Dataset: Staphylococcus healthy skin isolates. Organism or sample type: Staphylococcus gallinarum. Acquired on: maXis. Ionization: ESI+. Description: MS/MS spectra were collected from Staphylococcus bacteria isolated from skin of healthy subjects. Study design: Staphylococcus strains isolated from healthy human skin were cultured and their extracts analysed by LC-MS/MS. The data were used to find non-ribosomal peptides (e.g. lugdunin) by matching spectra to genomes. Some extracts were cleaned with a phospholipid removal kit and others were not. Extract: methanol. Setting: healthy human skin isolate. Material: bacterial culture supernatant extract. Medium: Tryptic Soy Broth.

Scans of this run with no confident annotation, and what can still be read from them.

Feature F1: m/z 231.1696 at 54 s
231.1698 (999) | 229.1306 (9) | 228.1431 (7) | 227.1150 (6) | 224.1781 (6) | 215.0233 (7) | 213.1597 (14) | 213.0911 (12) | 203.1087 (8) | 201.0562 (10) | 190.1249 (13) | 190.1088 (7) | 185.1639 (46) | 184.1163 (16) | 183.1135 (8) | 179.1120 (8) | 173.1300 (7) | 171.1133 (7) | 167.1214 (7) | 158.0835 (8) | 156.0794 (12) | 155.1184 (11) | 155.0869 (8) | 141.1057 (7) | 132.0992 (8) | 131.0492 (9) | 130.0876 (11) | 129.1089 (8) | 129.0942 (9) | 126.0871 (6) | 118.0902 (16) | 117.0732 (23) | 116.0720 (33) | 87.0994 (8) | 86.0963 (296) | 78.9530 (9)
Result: Likely formula C11H22N2O3 ([M+H]+, ion C11H23N2O3+). Class: Carboxylic acids and derivatives. A better scan would help confirm this. Confidence 0.78.

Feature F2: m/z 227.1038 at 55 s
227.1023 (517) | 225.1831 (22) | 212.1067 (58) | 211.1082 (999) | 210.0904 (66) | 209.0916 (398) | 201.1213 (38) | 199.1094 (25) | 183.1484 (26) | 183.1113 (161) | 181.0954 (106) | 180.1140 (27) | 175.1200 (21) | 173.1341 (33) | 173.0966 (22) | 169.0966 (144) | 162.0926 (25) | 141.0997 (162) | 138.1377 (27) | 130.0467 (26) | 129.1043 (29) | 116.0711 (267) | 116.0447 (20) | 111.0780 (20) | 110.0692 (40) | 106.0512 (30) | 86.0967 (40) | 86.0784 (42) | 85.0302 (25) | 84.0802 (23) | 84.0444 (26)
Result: Peaks explained: 209.0916 C10H13N2O3+, 183.1113 C9H15N2O2+, 116.0711 C5H10NO2+. Best ion formula, uncertain: C10H15N2O4+.

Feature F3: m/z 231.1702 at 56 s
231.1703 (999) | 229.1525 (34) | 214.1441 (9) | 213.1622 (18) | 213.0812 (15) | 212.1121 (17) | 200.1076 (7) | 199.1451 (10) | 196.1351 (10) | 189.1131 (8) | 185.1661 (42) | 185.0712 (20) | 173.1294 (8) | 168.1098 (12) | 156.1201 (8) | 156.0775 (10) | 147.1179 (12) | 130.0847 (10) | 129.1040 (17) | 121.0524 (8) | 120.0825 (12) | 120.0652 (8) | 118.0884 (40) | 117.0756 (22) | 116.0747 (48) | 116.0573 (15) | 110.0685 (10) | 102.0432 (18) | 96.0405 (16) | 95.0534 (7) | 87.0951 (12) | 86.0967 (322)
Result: Likely formula C11H22N2O3 ([M+H]+, ion C11H23N2O3+). Class: Carboxylic acids and derivatives. A better scan would help confirm this. Confidence 0.78.

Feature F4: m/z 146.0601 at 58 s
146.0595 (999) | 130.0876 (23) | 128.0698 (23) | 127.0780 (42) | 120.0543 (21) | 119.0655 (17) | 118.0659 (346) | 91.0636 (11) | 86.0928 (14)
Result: Ion formula C9H8NO+; adduct and structure open. A better scan would help confirm this. Confidence 0.97.

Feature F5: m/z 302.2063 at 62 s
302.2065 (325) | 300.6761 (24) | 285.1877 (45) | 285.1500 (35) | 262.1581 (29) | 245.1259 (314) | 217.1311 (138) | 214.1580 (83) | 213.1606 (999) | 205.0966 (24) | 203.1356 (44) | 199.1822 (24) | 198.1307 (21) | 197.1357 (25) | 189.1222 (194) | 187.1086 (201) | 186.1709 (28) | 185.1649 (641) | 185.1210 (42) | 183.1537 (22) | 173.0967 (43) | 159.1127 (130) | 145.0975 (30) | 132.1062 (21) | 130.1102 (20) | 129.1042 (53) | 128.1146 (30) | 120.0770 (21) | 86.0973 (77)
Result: Best ion formula, uncertain: C14H28N3O4+. Confidence 0.68.

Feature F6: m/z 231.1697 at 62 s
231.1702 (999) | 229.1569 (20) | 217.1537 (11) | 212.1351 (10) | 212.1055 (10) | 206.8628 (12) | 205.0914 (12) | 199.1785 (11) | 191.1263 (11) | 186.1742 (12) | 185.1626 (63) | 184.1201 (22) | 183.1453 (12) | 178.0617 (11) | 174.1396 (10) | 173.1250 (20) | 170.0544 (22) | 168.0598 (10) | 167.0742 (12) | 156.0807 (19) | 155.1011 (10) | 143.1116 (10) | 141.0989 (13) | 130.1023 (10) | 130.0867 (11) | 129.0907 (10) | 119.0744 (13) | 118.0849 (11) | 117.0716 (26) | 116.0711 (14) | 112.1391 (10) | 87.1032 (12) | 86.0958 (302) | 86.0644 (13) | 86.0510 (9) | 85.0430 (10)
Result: Likely formula C11H22N2O3 ([M+H]+, ion C11H23N2O3+). Confidence 0.86.
Candidates for C11H22N2O3 [M+H]+, with the chance of each: H-Ile-Val-OH, CCC(C)C(N)C(=O)NC(C(=O)O)C(C)C 0.10; Leucylvaline, CC(C)CC(N)C(=O)NC(C(=O)O)C(C)C 0.07; other 0.83

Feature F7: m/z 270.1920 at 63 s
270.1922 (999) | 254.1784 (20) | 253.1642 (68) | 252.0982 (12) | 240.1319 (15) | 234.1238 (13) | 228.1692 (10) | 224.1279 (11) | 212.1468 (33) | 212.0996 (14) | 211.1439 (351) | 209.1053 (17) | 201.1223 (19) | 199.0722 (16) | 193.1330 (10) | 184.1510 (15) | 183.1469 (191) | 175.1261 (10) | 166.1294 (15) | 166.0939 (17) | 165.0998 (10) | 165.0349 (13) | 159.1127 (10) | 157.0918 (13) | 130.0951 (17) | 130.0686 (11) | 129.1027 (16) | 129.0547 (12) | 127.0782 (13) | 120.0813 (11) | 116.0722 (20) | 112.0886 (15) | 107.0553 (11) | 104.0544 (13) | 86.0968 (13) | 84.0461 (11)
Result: Fragments: 253.1642 C12H21N4O2+, 211.1439 C11H19N2O2+. Likely formula C12H23N5O2 ([M+H]+, ion C12H24N5O2+). Confidence 0.90.
Candidates for C12H23N5O2 [M+H]+, with the chance of each: cyclo(L-Leu-Arg), CC(C)CC1NC(=O)C(CCCNC(=N)N)NC1=O 0.36; CCC(C)C1NC(=O)C(CCCNC(=N)N)NC1=O (in silico) 0.08; other 0.56

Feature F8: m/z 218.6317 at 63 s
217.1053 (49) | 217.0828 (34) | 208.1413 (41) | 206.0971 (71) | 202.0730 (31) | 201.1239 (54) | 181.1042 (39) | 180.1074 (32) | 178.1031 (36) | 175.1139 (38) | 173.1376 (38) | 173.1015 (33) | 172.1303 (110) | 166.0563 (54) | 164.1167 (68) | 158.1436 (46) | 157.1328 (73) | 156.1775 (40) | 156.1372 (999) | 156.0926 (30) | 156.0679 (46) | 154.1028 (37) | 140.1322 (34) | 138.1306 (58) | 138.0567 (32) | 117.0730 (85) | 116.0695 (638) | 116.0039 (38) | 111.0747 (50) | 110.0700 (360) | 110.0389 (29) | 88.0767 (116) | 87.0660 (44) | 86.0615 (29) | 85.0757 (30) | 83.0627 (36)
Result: Unassigned.

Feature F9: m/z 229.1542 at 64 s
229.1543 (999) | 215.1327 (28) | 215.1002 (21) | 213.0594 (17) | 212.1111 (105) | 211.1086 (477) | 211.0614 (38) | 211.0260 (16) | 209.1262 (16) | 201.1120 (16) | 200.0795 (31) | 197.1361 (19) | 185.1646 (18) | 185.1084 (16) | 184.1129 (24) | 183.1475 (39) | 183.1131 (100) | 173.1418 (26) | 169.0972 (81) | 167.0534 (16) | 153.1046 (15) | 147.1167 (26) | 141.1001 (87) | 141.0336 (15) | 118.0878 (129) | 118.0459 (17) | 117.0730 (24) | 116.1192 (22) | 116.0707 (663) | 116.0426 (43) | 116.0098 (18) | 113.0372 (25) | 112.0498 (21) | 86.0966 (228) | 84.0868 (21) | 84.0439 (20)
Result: Fragments: 116.0707 C5H10NO2+, 86.0966 C5H12N+. Best ion formula, uncertain: C11H21N2O3+. Confidence 0.69.
Candidates for C11H20N2O3 [M+H]+, with the chance of each: H-Ile-Pro-OH, CCC(C)C(N)C(=O)N1CCCC1C(=O)O 0.12; Leucylproline, CC(C)CC(N)C(=O)N1CCCC1C(=O)O 0.11; other 0.77

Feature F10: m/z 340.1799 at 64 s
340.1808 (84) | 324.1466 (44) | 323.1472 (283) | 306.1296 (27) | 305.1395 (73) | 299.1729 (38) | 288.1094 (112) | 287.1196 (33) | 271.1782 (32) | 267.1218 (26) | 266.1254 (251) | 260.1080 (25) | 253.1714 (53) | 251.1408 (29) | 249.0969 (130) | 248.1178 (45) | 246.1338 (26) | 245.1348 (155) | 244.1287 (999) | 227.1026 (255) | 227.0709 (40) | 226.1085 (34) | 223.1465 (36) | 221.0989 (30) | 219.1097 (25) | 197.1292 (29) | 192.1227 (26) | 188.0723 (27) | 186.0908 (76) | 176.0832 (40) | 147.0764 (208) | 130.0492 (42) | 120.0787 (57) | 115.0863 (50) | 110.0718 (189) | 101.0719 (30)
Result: [M+H]+ of C18H21N5O2; a weak lead is Alogliptin, Cn1c(=O)cc(N2CCCC(N)C2)n(Cc2ccccc2C#N)c1=O or something close to it. A better scan would help confirm this. Confidence 0.51.
Candidates for C18H21N5O2 [M+H]+, with the chance of each: Alogliptin, Cn1c(=O)cc(N2CCCC(N)C2)n(Cc2ccccc2C#N)c1=O 0.26; other 0.74

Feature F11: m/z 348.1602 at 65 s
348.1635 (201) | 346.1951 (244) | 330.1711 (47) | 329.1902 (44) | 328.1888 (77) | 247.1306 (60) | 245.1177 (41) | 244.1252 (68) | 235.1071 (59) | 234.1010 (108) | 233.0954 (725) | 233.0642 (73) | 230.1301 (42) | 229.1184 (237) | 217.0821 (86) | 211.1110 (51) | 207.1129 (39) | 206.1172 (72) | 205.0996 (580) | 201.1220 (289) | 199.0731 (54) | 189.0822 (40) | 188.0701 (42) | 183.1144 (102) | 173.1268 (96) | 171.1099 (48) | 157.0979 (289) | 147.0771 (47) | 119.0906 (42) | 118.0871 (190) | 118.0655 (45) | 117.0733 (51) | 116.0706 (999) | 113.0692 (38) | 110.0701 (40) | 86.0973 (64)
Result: Main product ions: 233.0954 C9H17N2O3S+, 205.0996 C8H17N2O2S+, 116.0706 C5H10NO2+. Best ion formula, uncertain: C14H26N3O5S+. Confidence 0.59.
Candidates for C14H25N3O5S [M+H]+, with the chance of each: Thr-Met-Pro, CSCCC(NC(=O)C(N)C(C)O)C(=O)N1CCCC1C(=O)O 0.14; other 0.86

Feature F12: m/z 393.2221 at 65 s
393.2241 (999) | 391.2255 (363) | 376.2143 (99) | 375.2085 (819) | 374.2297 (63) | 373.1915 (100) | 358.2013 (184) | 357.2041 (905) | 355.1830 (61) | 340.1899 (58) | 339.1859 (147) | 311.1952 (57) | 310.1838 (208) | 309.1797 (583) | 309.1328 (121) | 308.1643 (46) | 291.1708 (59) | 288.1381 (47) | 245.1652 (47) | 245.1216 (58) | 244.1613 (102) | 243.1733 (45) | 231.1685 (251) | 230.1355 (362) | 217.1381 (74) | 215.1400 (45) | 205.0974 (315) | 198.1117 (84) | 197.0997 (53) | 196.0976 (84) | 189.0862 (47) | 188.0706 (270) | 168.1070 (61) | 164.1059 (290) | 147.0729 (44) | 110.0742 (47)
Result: Best ion formula, uncertain: C17H33N2O8+. Confidence 0.86.

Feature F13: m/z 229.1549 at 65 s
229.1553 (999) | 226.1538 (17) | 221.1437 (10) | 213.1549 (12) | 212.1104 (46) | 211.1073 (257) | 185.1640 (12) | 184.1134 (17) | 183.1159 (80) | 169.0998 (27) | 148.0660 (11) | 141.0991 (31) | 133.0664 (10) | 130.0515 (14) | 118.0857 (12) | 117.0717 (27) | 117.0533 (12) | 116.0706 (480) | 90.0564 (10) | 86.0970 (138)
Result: Best ion formula, uncertain: C11H21N2O3+. Confidence 0.69.
Candidates for C11H20N2O3 [M+H]+, with the chance of each: H-Ile-Pro-OH, CCC(C)C(N)C(=O)N1CCCC1C(=O)O 0.13; Leucylproline, CC(C)CC(N)C(=O)N1CCCC1C(=O)O 0.11; other 0.76

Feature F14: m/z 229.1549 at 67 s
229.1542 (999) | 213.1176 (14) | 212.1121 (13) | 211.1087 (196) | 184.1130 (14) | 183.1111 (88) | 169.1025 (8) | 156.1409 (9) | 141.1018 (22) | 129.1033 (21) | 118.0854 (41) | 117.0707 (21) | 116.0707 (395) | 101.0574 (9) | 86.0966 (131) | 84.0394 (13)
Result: Peaks explained: 183.1111 C9H15N2O2+, 118.0854 C5H12NO2+, 116.0707 C5H10NO2+, 86.0966 C5H12N+. Best ion formula, uncertain: C11H21N2O3+. Confidence 0.69.
Candidates for C11H20N2O3 [M+H]+, with the chance of each: H-Ile-Pro-OH, CCC(C)C(N)C(=O)N1CCCC1C(=O)O 0.13; Leucylproline, CC(C)CC(N)C(=O)N1CCCC1C(=O)O 0.11; other 0.76

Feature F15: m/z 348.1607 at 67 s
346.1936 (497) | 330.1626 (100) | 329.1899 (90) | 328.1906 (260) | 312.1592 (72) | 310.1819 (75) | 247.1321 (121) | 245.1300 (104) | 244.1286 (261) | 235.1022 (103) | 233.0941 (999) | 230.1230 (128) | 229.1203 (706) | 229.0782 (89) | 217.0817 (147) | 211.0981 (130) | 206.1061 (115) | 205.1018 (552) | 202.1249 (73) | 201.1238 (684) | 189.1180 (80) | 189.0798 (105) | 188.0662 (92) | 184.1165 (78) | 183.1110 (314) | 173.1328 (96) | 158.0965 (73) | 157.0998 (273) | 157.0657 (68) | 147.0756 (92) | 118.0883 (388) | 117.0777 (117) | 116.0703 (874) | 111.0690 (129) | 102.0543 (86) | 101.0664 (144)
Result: Likely formula C14H25N3O5S ([M+H]+, ion C14H26N3O5S+). A better scan would help confirm this. Confidence 0.74.
Candidates for C14H25N3O5S [M+H]+, with the chance of each: Thr-Met-Pro, CSCCC(NC(=O)C(N)C(C)O)C(=O)N1CCCC1C(=O)O 0.31; other 0.69

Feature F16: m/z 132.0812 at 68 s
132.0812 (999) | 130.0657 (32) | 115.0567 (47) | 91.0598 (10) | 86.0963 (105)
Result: Ion formula C9H10N+; adduct and structure open. A better scan would help confirm this.
